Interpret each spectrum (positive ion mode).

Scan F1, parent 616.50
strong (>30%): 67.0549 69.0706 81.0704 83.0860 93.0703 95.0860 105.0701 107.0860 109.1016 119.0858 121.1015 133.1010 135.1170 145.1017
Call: Tentative composition C39H67O5+. Retention 528 s.

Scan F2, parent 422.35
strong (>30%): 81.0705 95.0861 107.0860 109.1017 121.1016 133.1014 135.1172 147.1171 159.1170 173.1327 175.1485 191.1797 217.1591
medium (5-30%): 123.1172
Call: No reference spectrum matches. Formula: undetermined. Small ions: 109.1017 C8H13+, 107.0860 C8H11+, 95.0861 C7H11+, 81.0705 C6H9+. Retention 516 s.

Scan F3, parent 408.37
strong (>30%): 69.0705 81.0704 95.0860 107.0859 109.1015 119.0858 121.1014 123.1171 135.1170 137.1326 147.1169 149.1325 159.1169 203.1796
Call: Tentative composition C30H47+. What was isolated is the M+1 isotope of that ion. Retention 513 s.

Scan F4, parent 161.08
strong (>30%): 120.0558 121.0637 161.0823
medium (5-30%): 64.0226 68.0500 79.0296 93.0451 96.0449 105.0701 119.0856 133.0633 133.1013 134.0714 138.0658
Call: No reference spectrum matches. Formula: undetermined. Small ions: 96.0449 C5H6NO+, 93.0451 C5H5N2+, 79.0296 C4H3N2+, 68.0500 C4H6N+. Retention 529 s.

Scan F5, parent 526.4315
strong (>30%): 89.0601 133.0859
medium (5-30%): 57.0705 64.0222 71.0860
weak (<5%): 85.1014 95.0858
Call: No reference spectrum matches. Formula: undetermined. Small ions: 89.0601 C4H9O2+, 71.0860 C5H11+, 57.0705 C4H9+. Commonly read as 89.0601 (polyethylene glycol unit), though other structures fit. Retention 529 s.

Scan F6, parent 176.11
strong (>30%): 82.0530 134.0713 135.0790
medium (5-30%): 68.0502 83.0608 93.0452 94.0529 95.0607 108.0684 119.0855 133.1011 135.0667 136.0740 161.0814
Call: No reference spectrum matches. Formula: undetermined. Retention 531 s.

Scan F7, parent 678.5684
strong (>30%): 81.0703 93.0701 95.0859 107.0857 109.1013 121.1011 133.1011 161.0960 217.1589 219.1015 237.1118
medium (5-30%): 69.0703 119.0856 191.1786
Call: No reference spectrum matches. Formula: undetermined. Small ions: 119.0856 C9H11+, 109.1013 C8H13+, 107.0857 C8H11+, 95.0859 C7H11+, 93.0701 C7H9+, 81.0703 C6H9+, 69.0703 C5H9+. Retention 529 s.

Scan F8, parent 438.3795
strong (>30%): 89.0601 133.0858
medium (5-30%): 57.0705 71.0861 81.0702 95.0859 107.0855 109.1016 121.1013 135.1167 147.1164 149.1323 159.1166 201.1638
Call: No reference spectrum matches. Formula: undetermined. Small ions: 109.1016 C8H13+, 107.0855 C8H11+, 95.0859 C7H11+, 89.0601 C4H9O2+, 81.0702 C6H9+, 71.0861 C5H11+, 57.0705 C4H9+. Commonly read as 89.0601 (polyethylene glycol unit), though other structures fit. Retention 529 s.

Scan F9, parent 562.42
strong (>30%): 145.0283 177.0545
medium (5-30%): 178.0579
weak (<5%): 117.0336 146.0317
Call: Tentative composition C34H57O6+. What was isolated is the M+1 isotope of that ion. Retention 524 s.

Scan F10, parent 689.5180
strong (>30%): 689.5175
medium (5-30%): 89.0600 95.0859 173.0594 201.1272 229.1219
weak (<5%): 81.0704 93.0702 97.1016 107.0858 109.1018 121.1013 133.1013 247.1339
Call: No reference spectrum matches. Formula: undetermined. Small ions: 109.1018 C8H13+, 107.0858 C8H11+, 97.1016 C7H13+, 95.0859 C7H11+, 93.0702 C7H9+, 89.0600 C4H9O2+, 81.0704 C6H9+. Commonly read as 89.0600 (polyethylene glycol unit), though other structures fit. Retention 520 s.

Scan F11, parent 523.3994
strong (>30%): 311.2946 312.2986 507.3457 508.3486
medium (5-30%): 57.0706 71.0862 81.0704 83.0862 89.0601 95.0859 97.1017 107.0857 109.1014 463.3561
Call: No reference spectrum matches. Formula: undetermined. Small ions: 109.1014 C8H13+, 107.0857 C8H11+, 97.1017 C7H13+, 95.0859 C7H11+, 89.0601 C4H9O2+, 83.0862 C6H11+, 81.0704 C6H9+, 71.0862 C5H11+, 57.0706 C4H9+. Commonly read as 89.0601 (polyethylene glycol unit), though other structures fit. Retention 512 s.

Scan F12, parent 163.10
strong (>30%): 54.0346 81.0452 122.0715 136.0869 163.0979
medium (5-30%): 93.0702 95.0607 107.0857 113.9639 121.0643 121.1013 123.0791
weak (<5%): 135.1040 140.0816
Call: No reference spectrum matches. Formula: undetermined. Small ions: 107.0857 C8H11+, 95.0607 C5H7N2+, 93.0702 C7H9+, 81.0452 C4H5N2+, 54.0346 C3H4N+. Retention 522 s.

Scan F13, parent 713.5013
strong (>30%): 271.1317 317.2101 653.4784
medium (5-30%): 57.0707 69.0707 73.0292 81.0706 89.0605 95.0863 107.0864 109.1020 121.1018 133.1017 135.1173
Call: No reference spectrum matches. Formula: undetermined. Small ions: 109.1020 C8H13+, 107.0864 C8H11+, 95.0863 C7H11+, 89.0605 C4H9O2+, 81.0706 C6H9+, 73.0292 C3H5O2+, 69.0707 C5H9+, 57.0707 C4H9+. Retention 525 s.

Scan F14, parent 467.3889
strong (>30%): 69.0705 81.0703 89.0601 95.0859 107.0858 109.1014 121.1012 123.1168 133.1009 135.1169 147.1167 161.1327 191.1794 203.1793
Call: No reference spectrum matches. Formula: undetermined. Small ions: 109.1014 C8H13+, 107.0858 C8H11+, 95.0859 C7H11+, 89.0601 C4H9O2+, 81.0703 C6H9+, 69.0705 C5H9+. Commonly read as 89.0601 (polyethylene glycol unit), though other structures fit. Retention 520 s.

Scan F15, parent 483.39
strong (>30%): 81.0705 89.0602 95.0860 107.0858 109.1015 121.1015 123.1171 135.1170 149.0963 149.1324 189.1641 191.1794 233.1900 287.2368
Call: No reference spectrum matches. Formula: undetermined. Small ions: 149.0963 C10H13O+, 109.1015 C8H13+, 107.0858 C8H11+, 95.0860 C7H11+, 89.0602 C4H9O2+, 81.0705 C6H9+. Commonly read as 89.0602 (polyethylene glycol unit), though other structures fit. Retention 524 s.

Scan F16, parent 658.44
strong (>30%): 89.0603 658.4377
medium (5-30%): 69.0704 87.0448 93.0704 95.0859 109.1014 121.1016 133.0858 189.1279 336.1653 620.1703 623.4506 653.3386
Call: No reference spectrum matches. Formula: undetermined. Small ions: 109.1014 C8H13+, 95.0859 C7H11+, 93.0704 C7H9+, 89.0603 C4H9O2+, 87.0448 C4H7O2+, 69.0704 C5H9+. Commonly read as 89.0603 (polyethylene glycol unit), though other structures fit. Retention 513 s.

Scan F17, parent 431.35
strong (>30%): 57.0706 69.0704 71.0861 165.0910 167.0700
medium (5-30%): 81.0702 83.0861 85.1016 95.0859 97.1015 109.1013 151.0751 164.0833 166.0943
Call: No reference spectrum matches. Formula: undetermined. Small ions: 109.1013 C8H13+, 97.1015 C7H13+, 95.0859 C7H11+, 85.1016 C6H13+, 83.0861 C6H11+, 81.0702 C6H9+, 71.0861 C5H11+, 69.0704 C5H9+, 57.0706 C4H9+. Retention 531 s.

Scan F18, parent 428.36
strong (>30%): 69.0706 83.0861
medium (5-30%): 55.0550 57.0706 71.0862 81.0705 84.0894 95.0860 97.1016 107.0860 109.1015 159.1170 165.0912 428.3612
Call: Tentative composition C29H47O2+. What was isolated is the M+1 isotope of that ion. Retention 514 s.

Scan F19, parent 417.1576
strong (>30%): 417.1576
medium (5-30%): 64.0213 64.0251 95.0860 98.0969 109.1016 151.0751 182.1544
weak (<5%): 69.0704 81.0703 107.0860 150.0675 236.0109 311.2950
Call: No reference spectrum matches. Formula: undetermined. Small ions: 109.1016 C8H13+, 107.0860 C8H11+, 98.0969 C6H12N+, 95.0860 C7H11+, 81.0703 C6H9+, 69.0704 C5H9+. Retention 521 s.

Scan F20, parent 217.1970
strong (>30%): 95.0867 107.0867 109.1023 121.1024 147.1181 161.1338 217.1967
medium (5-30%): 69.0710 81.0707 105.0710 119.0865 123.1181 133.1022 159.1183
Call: Possibly a dimer of the ion at 109.1023. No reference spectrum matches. Formula: undetermined. Small ions: 81.0707 C6H9+. Retention 525 s.

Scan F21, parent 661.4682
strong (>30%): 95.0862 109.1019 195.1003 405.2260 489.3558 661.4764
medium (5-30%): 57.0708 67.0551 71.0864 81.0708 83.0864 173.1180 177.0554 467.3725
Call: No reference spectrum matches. Formula: undetermined. Small ions: 109.1019 C8H13+, 95.0862 C7H11+, 83.0864 C6H11+, 71.0864 C5H11+, 67.0551 C5H7+, 57.0708 C4H9+. Retention 525 s.

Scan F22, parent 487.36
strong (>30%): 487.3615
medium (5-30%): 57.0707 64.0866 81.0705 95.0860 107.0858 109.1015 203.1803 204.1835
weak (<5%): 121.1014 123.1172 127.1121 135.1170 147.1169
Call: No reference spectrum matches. Formula: undetermined. Small ions: 127.1121 C8H15O+, 109.1015 C8H13+, 107.0858 C8H11+, 95.0860 C7H11+, 81.0705 C6H9+, 57.0707 C4H9+. Retention 522 s.

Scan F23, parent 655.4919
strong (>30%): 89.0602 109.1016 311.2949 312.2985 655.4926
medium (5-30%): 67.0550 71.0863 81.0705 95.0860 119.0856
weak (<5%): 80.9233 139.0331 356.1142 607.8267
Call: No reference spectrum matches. Formula: undetermined. Small ions: 119.0856 C9H11+, 109.1016 C8H13+, 95.0860 C7H11+, 89.0602 C4H9O2+, 81.0705 C6H9+, 71.0863 C5H11+, 67.0550 C5H7+. Commonly read as 89.0602 (polyethylene glycol unit), though other structures fit. Retention 527 s.

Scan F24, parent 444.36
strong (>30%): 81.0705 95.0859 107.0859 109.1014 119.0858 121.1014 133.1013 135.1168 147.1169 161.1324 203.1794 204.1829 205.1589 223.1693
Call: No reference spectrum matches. Formula: undetermined. Small ions: 119.0858 C9H11+, 109.1014 C8H13+, 107.0859 C8H11+, 95.0859 C7H11+, 81.0705 C6H9+. Retention 518 s.

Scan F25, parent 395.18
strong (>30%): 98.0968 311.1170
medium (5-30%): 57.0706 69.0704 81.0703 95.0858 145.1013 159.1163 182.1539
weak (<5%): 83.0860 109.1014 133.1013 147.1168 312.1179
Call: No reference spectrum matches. Formula: undetermined. Small ions: 98.0968 C6H12N+, 95.0858 C7H11+, 81.0703 C6H9+, 69.0704 C5H9+, 57.0706 C4H9+. Retention 520 s.

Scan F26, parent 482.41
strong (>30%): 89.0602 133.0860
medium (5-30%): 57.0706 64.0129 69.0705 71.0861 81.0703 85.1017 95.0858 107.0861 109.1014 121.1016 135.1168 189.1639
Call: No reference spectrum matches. Formula: undetermined. Small ions: 109.1014 C8H13+, 107.0861 C8H11+, 95.0858 C7H11+, 89.0602 C4H9O2+, 85.1017 C6H13+, 81.0703 C6H9+, 71.0861 C5H11+, 69.0705 C5H9+, 57.0706 C4H9+. Commonly read as 89.0602 (polyethylene glycol unit), though other structures fit. Retention 528 s.

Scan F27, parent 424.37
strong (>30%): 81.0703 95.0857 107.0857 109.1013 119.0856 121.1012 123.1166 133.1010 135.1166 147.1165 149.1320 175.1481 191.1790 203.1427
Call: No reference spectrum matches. Formula: undetermined. Small ions: 119.0856 C9H11+, 109.1013 C8H13+, 107.0857 C8H11+, 95.0857 C7H11+, 81.0703 C6H9+. Retention 533 s.

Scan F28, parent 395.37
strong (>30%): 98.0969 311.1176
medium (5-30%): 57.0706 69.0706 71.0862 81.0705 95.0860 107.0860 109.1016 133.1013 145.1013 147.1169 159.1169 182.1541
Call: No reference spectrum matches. Formula: undetermined. Small ions: 109.1016 C8H13+, 107.0860 C8H11+, 98.0969 C6H12N+, 95.0860 C7H11+, 81.0705 C6H9+, 71.0862 C5H11+, 69.0706 C5H9+, 57.0706 C4H9+. Retention 517 s.

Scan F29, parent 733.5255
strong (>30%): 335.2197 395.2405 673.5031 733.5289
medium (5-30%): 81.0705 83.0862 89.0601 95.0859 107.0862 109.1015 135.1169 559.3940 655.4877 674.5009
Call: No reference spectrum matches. Formula: undetermined. Small ions: 109.1015 C8H13+, 107.0862 C8H11+, 95.0859 C7H11+, 89.0601 C4H9O2+, 83.0862 C6H11+, 81.0705 C6H9+. Commonly read as 89.0601 (polyethylene glycol unit), though other structures fit. Retention 517 s.

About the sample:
Organism or sample type: Euphorbiaceae
Instrument: Q-Exactive Plus
Preparation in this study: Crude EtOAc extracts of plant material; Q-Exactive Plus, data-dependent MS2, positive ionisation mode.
Method: Q-Exactive Plus, ddMS2, positive mode
Extract: ethyl acetate
Setting: New Caledonia
Material: plant crude extract
Dataset: New Caledonian Euphorbiaceae part1
MassIVE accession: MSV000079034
